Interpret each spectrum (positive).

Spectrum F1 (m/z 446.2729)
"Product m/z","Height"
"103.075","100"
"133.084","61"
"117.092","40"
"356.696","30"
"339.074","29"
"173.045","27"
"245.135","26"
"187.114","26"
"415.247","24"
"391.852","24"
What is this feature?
Tentative formulas, best first: C22H40NO8+ (score 0.10, explains 50%). tR 266 s.

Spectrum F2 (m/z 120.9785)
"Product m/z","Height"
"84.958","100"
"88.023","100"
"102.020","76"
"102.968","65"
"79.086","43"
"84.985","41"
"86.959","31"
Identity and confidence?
Likely inorganic or metal-containing ion. This scan alone may not settle the call. tR 256 s.

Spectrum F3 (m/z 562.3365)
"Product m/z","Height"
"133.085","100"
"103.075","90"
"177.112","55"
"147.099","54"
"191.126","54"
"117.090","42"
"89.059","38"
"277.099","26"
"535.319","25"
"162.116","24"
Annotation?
Fragments with one fitting formula: 89.059 C4H9O2+. Often a marker: 89.059 (polyethylene glycol unit); isomers are possible. tR 261 s.

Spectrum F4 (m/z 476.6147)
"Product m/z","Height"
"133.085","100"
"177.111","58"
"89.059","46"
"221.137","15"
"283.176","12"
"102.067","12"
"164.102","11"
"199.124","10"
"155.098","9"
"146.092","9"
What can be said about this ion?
Fragments with one fitting formula: 89.059 C4H9O2+. Often a marker: 89.059 (polyethylene glycol unit); isomers are possible. tR 226 s.

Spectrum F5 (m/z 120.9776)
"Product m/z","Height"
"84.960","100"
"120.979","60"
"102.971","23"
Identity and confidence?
Likely inorganic or metal-containing ion. This scan alone may not settle the call. tR 287 s.

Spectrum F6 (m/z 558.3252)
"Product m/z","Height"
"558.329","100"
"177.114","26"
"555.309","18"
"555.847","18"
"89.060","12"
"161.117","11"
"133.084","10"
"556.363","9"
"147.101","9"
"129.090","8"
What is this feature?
Fragments with one fitting formula: 89.060 C4H9O2+. Often a marker: 89.060 (polyethylene glycol unit); isomers are possible. tR 271 s.

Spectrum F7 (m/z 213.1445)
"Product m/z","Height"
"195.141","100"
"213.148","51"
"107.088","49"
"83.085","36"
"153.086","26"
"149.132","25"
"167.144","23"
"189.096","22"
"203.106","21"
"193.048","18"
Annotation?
Fragments with one fitting formula: 107.088 C8H11+. tR 250 s.

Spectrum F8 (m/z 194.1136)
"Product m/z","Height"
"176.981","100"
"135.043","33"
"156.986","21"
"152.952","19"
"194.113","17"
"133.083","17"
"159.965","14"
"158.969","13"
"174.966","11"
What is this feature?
Likely inorganic or metal-containing ion. This scan alone may not settle the call. tR 259 s.

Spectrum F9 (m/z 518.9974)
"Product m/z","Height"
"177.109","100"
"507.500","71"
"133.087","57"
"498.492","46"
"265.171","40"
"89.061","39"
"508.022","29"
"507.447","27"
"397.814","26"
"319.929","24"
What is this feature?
Fragments with one fitting formula: 89.061 C4H9O2+. Often a marker: 89.061 (polyethylene glycol unit); isomers are possible. tR 247 s.

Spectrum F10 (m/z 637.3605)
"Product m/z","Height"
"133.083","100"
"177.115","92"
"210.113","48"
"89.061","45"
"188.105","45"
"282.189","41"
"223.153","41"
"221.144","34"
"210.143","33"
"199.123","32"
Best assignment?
Fragments with one fitting formula: 89.061 C4H9O2+. Often a marker: 89.061 (polyethylene glycol unit); isomers are possible. tR 221 s.

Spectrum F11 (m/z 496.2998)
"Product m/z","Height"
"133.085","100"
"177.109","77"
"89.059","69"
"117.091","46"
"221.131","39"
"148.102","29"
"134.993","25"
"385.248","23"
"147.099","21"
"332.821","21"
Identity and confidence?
Fragments with one fitting formula: 89.059 C4H9O2+. Often a marker: 89.059 (polyethylene glycol unit); isomers are possible. tR 257 s.

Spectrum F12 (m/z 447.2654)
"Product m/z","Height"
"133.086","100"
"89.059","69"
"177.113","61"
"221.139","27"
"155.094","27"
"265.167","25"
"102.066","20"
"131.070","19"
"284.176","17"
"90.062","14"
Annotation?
Fragments with one fitting formula: 89.059 C4H9O2+. Often a marker: 89.059 (polyethylene glycol unit); isomers are possible. tR 223 s.

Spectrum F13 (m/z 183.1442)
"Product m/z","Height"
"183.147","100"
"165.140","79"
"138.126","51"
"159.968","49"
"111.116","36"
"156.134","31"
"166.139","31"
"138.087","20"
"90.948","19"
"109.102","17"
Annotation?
Precursor loses HCN to 156.134, C2H7N to 138.087. tR 255 s.

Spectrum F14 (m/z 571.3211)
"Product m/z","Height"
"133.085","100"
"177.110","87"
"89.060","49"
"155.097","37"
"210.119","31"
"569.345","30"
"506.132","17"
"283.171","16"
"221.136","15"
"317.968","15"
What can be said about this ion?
Fragments with one fitting formula: 89.060 C4H9O2+. Often a marker: 89.060 (polyethylene glycol unit); isomers are possible. tR 215 s.

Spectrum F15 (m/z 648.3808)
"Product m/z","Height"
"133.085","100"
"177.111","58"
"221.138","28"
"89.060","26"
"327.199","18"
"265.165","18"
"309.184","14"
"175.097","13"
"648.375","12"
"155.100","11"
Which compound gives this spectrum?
Fragments with one fitting formula: 89.060 C4H9O2+. Often a marker: 89.060 (polyethylene glycol unit); isomers are possible. tR 221 s.

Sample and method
Organism or sample type: Homo sapiens
Acquired on: maXis
Sample: material: facial skin swab; method: C18 reverse phase, ESI positive, maXis; clinical group: healthy; extract: ethanol-water 1:1
Data set: Shiseido skin samples
